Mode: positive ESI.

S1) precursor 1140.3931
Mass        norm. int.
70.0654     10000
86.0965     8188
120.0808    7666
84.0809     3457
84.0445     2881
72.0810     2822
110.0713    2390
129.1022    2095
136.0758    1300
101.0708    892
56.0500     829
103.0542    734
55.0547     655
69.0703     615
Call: Fragments with one fitting formula: 136.0758 C8H10NO+, 129.1022 C6H13N2O+, 120.0808 C8H10N+, 110.0713 C5H8N3+, 103.0542 C8H7+, 101.0708 C4H9N2O+, 86.0965 C5H12N+, 84.0809 C5H10N+, 84.0445 C4H6NO+, 72.0810 C4H10N+, 70.0654 C4H8N+, 69.0703 C5H9+, 56.0500 C3H6N+, 55.0547 C4H7+. Often a marker: 120.0808 (phenylalanine immonium), 110.0713 (histidine immonium), 86.0965 (leucine or isoleucine immonium); isomers are possible. tR 274 s.

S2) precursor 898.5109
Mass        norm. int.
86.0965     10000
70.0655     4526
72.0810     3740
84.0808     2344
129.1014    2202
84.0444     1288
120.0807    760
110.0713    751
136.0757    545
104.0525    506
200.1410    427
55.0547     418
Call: Fragments with one fitting formula: 136.0757 C8H10NO+, 120.0807 C8H10N+, 110.0713 C5H8N3+, 86.0965 C5H12N+, 84.0808 C5H10N+, 84.0444 C4H6NO+, 72.0810 C4H10N+, 70.0655 C4H8N+. Often a marker: 86.0965 (leucine or isoleucine immonium), 84.0808 (lysine or pipecolate immonium), 70.0655 (proline immonium); isomers are possible. tR 343 s.

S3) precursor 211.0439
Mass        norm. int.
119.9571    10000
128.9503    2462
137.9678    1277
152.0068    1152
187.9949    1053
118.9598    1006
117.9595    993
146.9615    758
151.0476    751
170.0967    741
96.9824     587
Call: Likely inorganic or metal-containing ion. tR 541 s.

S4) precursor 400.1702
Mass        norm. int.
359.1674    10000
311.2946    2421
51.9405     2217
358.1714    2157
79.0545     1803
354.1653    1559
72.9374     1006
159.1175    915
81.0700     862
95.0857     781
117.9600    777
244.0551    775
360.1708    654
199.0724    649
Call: Precursor loses CH2O2 to 354.1653. Fragments with one fitting formula: 95.0857 C7H11+, 81.0700 C6H9+, 79.0545 C6H7+. tR 469 s.

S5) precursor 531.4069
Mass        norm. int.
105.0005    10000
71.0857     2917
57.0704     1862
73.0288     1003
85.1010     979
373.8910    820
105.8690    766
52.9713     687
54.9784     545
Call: [M+H]+ of C30H58O5S; probably CCCCCCCCCCCCOC(=O)CCSCCC(=O)OCCCCCCC(O)CCCCC or a near isomer. tR 580 s.
Fragment ions: m/z 105.0005 C3H5O2S+; m/z 85.1010 C6H13+; m/z 73.0288 C3H5O2+; m/z 71.0857 C5H11+; m/z 57.0704 C4H9+
Chance of each structure for C30H58O5S [M+H]+: Didodecyl 3,3'-sulphinylbispropionate, CCCCCCCCCCCCOC(=O)CC[S+]([O-])CCC(=O)OCCCCCCCCCCCC (0.30); CCCCCCCCCCCCOC(=O)CCSCCC(=O)OCCCCCCC(O)CCCCC (0.05); CCCCCCCCCCCCOC(=O)CCSCC(O)C(=O)OCCCCCCCCCCCC (0.04); CC(C)CCCCCCCCCOC(=O)CC[S+]([O-])CCC(=O)OCCCCCCCCCC(C)C (in silico) (0.03); CCCCCCCCCCCCOC(=O)CCSCCC(=O)OCCCCCCCCCCCCO (in silico) (0.03); other (0.55)

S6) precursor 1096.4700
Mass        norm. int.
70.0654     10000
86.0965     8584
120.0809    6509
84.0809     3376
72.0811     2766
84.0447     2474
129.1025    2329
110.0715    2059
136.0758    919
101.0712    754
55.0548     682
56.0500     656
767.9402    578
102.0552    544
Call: Fragments with one fitting formula: 136.0758 C8H10NO+, 129.1025 C6H13N2O+, 120.0809 C8H10N+, 110.0715 C5H8N3+, 102.0552 C4H8NO2+, 101.0712 C4H9N2O+, 86.0965 C5H12N+, 84.0809 C5H10N+, 84.0447 C4H6NO+, 72.0811 C4H10N+, 70.0654 C4H8N+, 56.0500 C3H6N+, 55.0548 C4H7+. Often a marker: 120.0809 (phenylalanine immonium), 110.0715 (histidine immonium), 86.0965 (leucine or isoleucine immonium); isomers are possible. tR 286 s.

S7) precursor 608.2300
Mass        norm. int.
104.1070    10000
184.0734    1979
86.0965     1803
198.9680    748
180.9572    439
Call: Fragments with one fitting formula: 104.1070 C5H14NO+, 86.0965 C5H12N+. Often a marker: 104.1070 (choline); isomers are possible. tR 410 s.

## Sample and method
Organism or sample type: Mus musculus
MS platform: Q Exactive
Preparation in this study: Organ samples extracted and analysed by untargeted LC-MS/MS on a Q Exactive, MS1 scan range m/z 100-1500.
Material: lung
Sex: female
Project: ABX 3D Mouse Plates 22-28
Repository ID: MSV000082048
